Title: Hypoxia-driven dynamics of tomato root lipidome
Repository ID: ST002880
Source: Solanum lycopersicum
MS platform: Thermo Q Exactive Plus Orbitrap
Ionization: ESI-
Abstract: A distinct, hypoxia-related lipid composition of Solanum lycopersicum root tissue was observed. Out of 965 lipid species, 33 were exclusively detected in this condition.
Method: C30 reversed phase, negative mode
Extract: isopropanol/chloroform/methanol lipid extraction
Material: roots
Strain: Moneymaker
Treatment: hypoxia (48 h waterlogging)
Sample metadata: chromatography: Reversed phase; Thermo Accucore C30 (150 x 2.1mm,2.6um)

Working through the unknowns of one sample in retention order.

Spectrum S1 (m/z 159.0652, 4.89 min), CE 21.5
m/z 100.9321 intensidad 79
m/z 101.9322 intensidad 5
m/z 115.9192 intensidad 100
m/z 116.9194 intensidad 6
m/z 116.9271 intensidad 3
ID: Likely inorganic or metal-containing ion. Estimated probability 0.80. The spectrum may be mixed.

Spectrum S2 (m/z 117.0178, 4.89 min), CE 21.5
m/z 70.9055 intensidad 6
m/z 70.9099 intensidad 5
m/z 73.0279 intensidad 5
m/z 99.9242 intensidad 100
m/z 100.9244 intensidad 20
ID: Likely inorganic or metal-containing ion. Estimated probability 0.80. The spectrum may be mixed.

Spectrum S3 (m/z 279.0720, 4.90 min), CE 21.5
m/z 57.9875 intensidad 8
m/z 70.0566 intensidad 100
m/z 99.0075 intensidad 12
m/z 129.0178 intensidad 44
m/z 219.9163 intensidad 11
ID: Composition C10H15O9-; not identified further. This scan alone may not settle the call. The spectrum may be mixed.
